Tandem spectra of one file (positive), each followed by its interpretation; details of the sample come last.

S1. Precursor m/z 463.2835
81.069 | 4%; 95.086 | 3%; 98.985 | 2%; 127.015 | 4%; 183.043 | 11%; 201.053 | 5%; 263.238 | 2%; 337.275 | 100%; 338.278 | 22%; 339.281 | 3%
The ion is C23H44O7P+. tR 8.0 min.

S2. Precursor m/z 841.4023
85.028 | 13% (C4H5O2+); 95.088 | 5%; 129.054 | 14% (C6H9O3+); 131.086 | 5% (C10H11+); 133.101 | 6% (C10H13+); 135.118 | 5% (C10H15+); 153.018 | 60% (C7H5O4+); 154.021 | 7%; 159.117 | 5% (C12H15+); 161.131 | 5%; 195.028 | 15% (C9H7O5+); 261.222 | 14% (C18H29O+); 273.076 | 100% (C15H13O5+); 274.083 | 11% (C15H14O5+•); 297.077 | 8%; 315.089 | 21%; 369.244 | 6% (C24H33O3+); 381.102 | 6% (C14H21O12+); 387.258 | 6%; 405.264 | 12% (C24H37O5+); 407.279 | 6% (C24H39O5+); 423.275 | 6% (C24H39O6+); 535.288 | 6%; 551.277 | 5%; 592.142 | 7%; 641.324 | 5%; 677.332 | 4% (C39H49O10+); 695.338 | 6%
Best ion formula, uncertain: C45H61O15+. Estimated probability 0.71. tR 8.0 min.

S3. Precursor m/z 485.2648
81.070 | 3% (C6H9+); 83.086 | 1% (C6H11+); 91.056 | 1%; 95.086 | 3% (C7H11+); 97.064 | 1%; 97.101 | 1%; 105.070 | 1%; 109.102 | 1%; 123.116 | 1%; 133.101 | 1%; 148.997 | 28% (C2H7NaO4P+); 149.999 | 1%; 161.133 | 1%; 164.962 | 1%; 167.010 | 1%; 182.974 | 1%; 229.084 | 1%; 259.096 | 2%; 337.202 | 1%; 337.275 | 11% (C21H37O3+); 338.242 | 1%; 338.280 | 3%; 339.283 | 2%; 359.260 | 1%; 361.269 | 1%; 377.265 | 1% (C21H38NaO4+); 483.262 | 1%; 485.265 | 100%
Tentatively CCCCCC=CCC=CCCCCCCCC(=O)OCC(O)COP(=O)(O)OCC or a related isomer (C23H43O7P, [M+Na]+). Likely class: Glycerophospholipids. Estimated probability 0.52. tR 7.9 min.
Candidates for C23H43O7P [M+Na]+, with the chance of each: 0.35 CCCCCC=CCC=CCCCCCCCC(=O)OCC(O)COP(=O)(O)OCC; 0.07 CCCCCC=CCC=CCCCCCCCC(=O)OCC(O)COP(=O)(OC)OC (in silico); 0.58 none of these

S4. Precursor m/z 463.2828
81.069 | 4%; 95.085 | 5% (C7H11+); 98.984 | 3%; 109.101 | 3%; 127.016 | 3%; 155.011 | 3%; 183.042 | 12% (C5H12O5P+); 201.053 | 6% (C5H14O6P+); 263.238 | 2%; 337.275 | 100% (C21H37O3+); 338.278 | 19%; 339.280 | 4%
Tentatively CCCCCC=CCC=CCCCCCCCC(=O)OCC(O)COP(=O)(O)OCC or a related isomer (C23H43O7P, [M+H]+). Likely class: Glycerophospholipids. Estimated probability 0.52. tR 7.9 min.
Candidates for C23H43O7P [M+H]+, with the chance of each: 0.41 CCCCCC=CCC=CCCCCCCCC(=O)OCC(O)COP(=O)(O)OCC; 0.05 CCCCCC=CCC=CCCCCCCCC(=O)OC(CO)COP(=O)(O)OCC (in silico); 0.54 none of these

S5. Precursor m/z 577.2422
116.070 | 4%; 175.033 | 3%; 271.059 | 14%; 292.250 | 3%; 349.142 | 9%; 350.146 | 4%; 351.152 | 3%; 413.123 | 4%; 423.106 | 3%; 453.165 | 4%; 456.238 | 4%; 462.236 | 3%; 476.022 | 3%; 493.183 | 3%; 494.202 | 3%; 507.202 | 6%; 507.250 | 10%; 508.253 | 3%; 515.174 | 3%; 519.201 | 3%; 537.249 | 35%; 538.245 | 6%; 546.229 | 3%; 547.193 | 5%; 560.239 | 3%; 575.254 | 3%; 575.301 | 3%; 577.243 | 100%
Fragments with one fitting formula: 116.070 C5H10NO2+. tR 8.0 min.

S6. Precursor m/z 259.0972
131.047 | 2%; 143.083 | 1%; 161.057 | 3%; 171.078 | 1%; 173.059 | 1% (C11H9O2+ loss of C4H6O2); 177.054 | 4% (C10H9O3+ loss of C5H6O); 185.061 | 1%; 189.053 | 11%; 199.075 | 2% (C13H11O2+ loss of C2H4O2); 201.053 | 8%; 202.027 | 2%; 202.086 | 1%; 203.037 | 1%; 205.049 | 11% (C11H9O4+ loss of C4H6); 213.055 | 2% (C13H9O3+ loss of C2H6O); 216.041 | 1%; 217.048 | 5%; 217.085 | 2% (C13H13O3+ loss of C2H2O); 218.053 | 1%; 227.069 | 10% (C14H11O3+ loss of CH4O); 229.049 | 22% (C13H9O4+ loss of C2H6); 229.083 | 2%; 230.057 | 4% (C13H10O4+•); 231.069 | 1%; 241.083 | 2%; 243.066 | 2% (C14H11O4+ loss of CH4); 244.075 | 2%; 259.097 | 100% (C15H15O4+ precursor)
Likely formula C15H14O4 ([M+H]+, ion C15H15O4+). Likely class: Coumarins and derivatives. Estimated probability 0.89. tR 8.0 min.
Candidates for C15H14O4 [M+H]+, with the chance of each: 0.24 Xanthoxyletin, COc1c2c(cc3oc(=O)ccc13)OC(C)(C)C=C2; 0.07 5-Methoxyseselin, COc1cc2c(c3oc(=O)ccc13)C=CC(C)(C)O2; 0.69 none of these

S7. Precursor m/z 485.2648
81.070 | 1% (C6H9+); 82.072 | 1%; 93.069 | 1% (C7H9+); 95.086 | 2% (C7H11+); 107.084 | 1%; 109.101 | 2% (C8H13+); 123.114 | 1%; 133.102 | 1%; 147.117 | 1% (C11H15+); 148.997 | 27% (C2H7NaO4P+); 150.001 | 1%; 164.963 | 1%; 167.008 | 3% (C2H9NaO5P+); 182.974 | 1%; 216.070 | 1%; 223.039 | 1%; 259.103 | 2%; 337.274 | 13% (C21H37O3+); 338.281 | 3%; 341.307 | 3%; 342.312 | 2%; 359.206 | 1%; 359.259 | 1%; 361.278 | 1%; 377.260 | 1%; 482.325 | 2%; 483.246 | 1%; 485.265 | 100% (C23H43NaO7P+ precursor)
Likely formula C23H43O7P ([M+Na]+, ion C23H43NaO7P+). Likely class: Glycerophospholipids. Estimated probability 0.74. tR 8.0 min.
Candidates for C23H43O7P [M+Na]+, with the chance of each: 0.23 CCCCCC=CCC=CCCCCCCCC(=O)OCC(O)COP(=O)(O)OCC; 0.07 CCCCCC=CCC=CCCCCCCCC(=O)OCC(O)COP(=O)(OC)OC (in silico); 0.70 none of these

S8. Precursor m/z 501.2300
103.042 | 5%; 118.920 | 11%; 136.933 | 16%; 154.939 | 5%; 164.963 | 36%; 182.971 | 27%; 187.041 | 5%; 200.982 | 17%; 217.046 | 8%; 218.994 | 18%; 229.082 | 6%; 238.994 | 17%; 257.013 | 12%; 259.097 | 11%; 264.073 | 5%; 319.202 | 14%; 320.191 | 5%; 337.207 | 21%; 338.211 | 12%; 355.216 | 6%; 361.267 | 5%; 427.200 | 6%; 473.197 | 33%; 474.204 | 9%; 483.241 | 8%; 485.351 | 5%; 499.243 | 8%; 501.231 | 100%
Precursor loses C2H4 to 473.197. tR 7.9 min.

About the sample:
Organism: Citrus sinensis
Instrument: maXis 4G
Preparation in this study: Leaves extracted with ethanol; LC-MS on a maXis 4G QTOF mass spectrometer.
Material: leaf
Extract: ethanol
Method: maXis 4G LC-MS
Study: UCR citrus survivor study orchard samples 2018
